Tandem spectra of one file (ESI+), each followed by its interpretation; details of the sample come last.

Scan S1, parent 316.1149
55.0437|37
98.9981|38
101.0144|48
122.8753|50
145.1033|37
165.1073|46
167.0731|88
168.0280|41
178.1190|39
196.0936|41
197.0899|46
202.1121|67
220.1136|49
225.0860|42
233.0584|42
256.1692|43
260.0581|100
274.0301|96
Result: Tentative composition C19H19NNaS+. This ion alone may not settle the call. Much of the strong signal is not assigned to this ion. Retention time: 210 s.

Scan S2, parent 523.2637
91.0573|38
155.0057|40
165.0177|45 <C8H5O4+>
233.0887|39
254.1120|34 <C11H16N3O4+>
280.1755|40 <C13H22N5O2+>
286.1237|36 <C20H16NO+>
287.0132|34
287.1313|35
292.8594|34
303.8884|35
332.1272|100 <C21H18NO3+>
333.1297|37
360.1281|42 <C16H18N5O5+>
376.1284|37 <C21H18N3O4+>
455.3335|43
459.2024|39 <C26H27N4O4+ (CH8N2O lost)>
523.2625|90 <C27H35N6O5+ precursor>
Result: [M+H]+ of C27H34N6O5; best candidate, uncertain: COc1cc2nc(N3CCN(C(=O)OCc4ccccc4)C(C(=O)NC(C)(C)C)C3)nc(N)c2cc1OC. A better scan would help confirm this. Retention time: 256 s.
Chance of each structure for C27H34N6O5 [M+H]+: COc1cc2nc(N3CCN(C(=O)OCc4ccccc4)C(C(=O)NC(C)(C)C)C3)nc(N)c2cc1OC, p=0.54; COc1cc2nc(N3CCN(C(=O)OCc4ccccc4)CC3C(=O)NC(C)(C)C)nc(N)c2cc1OC, p=0.11; none of these, p=0.35

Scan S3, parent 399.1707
97.0746|15
104.0476|15
105.0328|90 <C7H5O+>
113.0659|13
122.0595|100 <C7H8NO+>
167.0747|17
173.8150|16
174.0924|23 <C11H12NO+>
192.1060|14
200.2432|14
201.1031|30 <C12H13N2O+>
202.1234|18 <C13H16NO+>
205.0143|16
216.1130|22
231.9142|16
244.1070|20 <C16H15NNa+>
267.8604|15
341.1276|15
Result: Tentative composition C23H24N2NaO3+. This ion alone may not settle the call. Retention time: 206 s.

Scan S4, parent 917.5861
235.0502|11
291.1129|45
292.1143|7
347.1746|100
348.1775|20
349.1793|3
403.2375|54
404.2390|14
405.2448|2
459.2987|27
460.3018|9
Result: Tentative composition C56H87O6P2+. Retention time: 486 s.
Chance of each structure for C28H43O3P [2M+H]+: bis(2,4-ditert-butylphenyl) hydrogen phosphite, CC(C)(C)c1ccc(OP(O)Oc2ccc(C(C)(C)C)cc2C(C)(C)C)c(C(C)(C)C)c1, p=0.30; none of these, p=0.70

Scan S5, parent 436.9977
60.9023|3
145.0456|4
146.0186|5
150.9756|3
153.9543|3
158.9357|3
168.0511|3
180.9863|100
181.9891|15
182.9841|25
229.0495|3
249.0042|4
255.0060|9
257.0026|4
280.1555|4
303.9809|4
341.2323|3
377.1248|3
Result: Reads as inorganic or metal-containing ion. Retention time: 299 s.

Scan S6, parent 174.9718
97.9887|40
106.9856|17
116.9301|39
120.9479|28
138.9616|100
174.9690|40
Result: Reads as inorganic or metal-containing ion. A better scan would help confirm this. Retention time: 47 s.

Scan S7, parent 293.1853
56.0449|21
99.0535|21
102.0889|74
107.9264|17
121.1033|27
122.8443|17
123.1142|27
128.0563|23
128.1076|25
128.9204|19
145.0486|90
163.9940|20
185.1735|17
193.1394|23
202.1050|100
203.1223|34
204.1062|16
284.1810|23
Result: Tentative composition C16H25N2O3+. A better scan would help confirm this. Much of the strong signal is not assigned to this ion. Retention time: 179 s.

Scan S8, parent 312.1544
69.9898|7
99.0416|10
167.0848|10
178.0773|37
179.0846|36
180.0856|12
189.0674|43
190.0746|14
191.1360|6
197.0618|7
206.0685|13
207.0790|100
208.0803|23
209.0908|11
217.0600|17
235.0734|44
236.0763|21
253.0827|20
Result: Likely calcium adduct ion: CaC17H24N2O+. Retention time: 184 s.

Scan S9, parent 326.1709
165.0701|5 <C13H9+>
178.0765|18
179.0848|26 <C14H11+>
189.0686|18
190.0732|5
195.0780|6 <C14H11O+>
205.0645|7
206.0715|10
207.0789|100 <C15H11O+>
208.0822|16
217.0655|5
221.0953|7 <C16H13O+>
223.0747|5 <C15H11O2+>
234.0672|8
235.0753|16
249.0873|6 <C17H13O2+ (C3H11NO lost)>
252.0755|6
267.1001|10 <C17H15O3+ (C3H9N lost)>
Result: Tentative composition C20H24NO3+. Retention time: 208 s.

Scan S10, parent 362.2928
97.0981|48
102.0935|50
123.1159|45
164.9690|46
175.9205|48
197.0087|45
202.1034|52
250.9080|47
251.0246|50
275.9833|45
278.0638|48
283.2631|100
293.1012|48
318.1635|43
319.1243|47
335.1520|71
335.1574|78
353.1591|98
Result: Tentative composition C19H40NO5+. A better scan would help confirm this. Much of the strong signal is not assigned to this ion. Retention time: 332 s.

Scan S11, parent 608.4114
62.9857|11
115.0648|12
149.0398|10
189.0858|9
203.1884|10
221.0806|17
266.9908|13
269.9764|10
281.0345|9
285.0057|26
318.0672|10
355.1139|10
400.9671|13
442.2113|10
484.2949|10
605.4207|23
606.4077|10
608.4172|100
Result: Reads as siloxane background ion. A better scan would help confirm this. Retention time: 527 s.

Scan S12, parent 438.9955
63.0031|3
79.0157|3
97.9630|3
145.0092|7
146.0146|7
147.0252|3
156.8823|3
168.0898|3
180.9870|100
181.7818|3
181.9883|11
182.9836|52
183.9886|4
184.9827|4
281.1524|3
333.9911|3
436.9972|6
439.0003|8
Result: Reads as inorganic or metal-containing ion. Retention time: 298 s.

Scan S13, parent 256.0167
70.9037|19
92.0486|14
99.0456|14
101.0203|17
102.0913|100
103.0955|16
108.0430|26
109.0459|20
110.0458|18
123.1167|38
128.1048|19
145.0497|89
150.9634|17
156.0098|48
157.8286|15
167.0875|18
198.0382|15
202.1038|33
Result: Tentative composition C9H8Cl2N5+. A better scan would help confirm this. Much of the strong signal is not assigned to this ion. Retention time: 179 s.

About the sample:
Acquired on: maXis
Dose: 10 µM
Extract: methanol
Run type: standard
Title: NIH Pharmacologically Active Library
